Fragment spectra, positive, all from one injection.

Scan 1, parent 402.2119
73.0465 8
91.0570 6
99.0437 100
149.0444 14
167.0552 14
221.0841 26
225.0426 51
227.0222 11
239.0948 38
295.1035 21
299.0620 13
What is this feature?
Reads as siloxane background ion. Confidence 0.95. RT 36.6 min.

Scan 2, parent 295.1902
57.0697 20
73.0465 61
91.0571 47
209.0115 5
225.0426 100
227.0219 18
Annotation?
Reads as siloxane background ion. Confidence 0.95. RT 36.6 min.

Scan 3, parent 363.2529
57.0697 27 C4H9+
149.0227 100 C8H5O3+
251.0472 8
342.7431 6
What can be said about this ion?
C22H35O4+; most likely C22H34O4 as [M+H]+. No structure assigned. Likely class: Benzene and substituted derivatives. Confidence 0.83. RT 36.6 min.
Possible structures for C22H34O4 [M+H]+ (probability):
Diheptyl phthalate, CCCCCCCOC(=O)c1ccccc1C(=O)OCCCCCCC, p=0.30
Diisoheptyl phthalate, CC(C)CCCCOC(=O)c1ccccc1C(=O)OCCCCC(C)C, p=0.15
2-tetradecoxycarbonylbenzoic acid, CCCCCCCCCCCCCCOC(=O)c1ccccc1C(=O)O, p=0.05
2-(12-methyltridecoxycarbonyl)benzoic acid, CC(C)CCCCCCCCCCCOC(=O)c1ccccc1C(=O)O, p=0.04
Hexyl octyl phthalate, CCCCCCCCOC(=O)c1ccccc1C(=O)OCCCCCC, p=0.04
something else, p=0.42

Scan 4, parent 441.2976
69.0698 5 C5H9+
96.9859 5
99.0436 100 C5H7O2+
159.0648 14 C7H11O4+
181.0847 6 C10H13O3+
352.1126 14
441.2971 28 precursor
Best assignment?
Best ion formula, uncertain: C26H42NaO4+. This ion alone may not settle the call. Confidence 0.77. RT 36.7 min.

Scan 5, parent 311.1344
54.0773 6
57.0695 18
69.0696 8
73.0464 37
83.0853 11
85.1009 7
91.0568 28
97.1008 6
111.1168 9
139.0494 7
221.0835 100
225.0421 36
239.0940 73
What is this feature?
Reads as siloxane background ion. Confidence 0.95. RT 36.7 min.

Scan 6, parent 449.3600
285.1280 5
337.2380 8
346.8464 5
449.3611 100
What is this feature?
Ion formula C26H50NaO4+; adduct and structure open. This ion alone may not settle the call. RT 36.8 min.

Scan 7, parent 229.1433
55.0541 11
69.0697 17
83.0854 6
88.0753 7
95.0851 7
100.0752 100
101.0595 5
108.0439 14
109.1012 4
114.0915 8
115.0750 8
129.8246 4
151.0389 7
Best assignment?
Best ion formula, uncertain: C12H21O4+. This ion alone may not settle the call. Much of the strong signal is not assigned to this ion. RT 36.9 min.

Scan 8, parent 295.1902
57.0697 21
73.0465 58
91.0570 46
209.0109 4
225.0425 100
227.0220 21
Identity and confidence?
Reads as siloxane background ion. Confidence 0.95. RT 37.0 min.

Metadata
Organism or sample type: Homo sapiens
Instrument: Orbitrap Eclipse
Sample: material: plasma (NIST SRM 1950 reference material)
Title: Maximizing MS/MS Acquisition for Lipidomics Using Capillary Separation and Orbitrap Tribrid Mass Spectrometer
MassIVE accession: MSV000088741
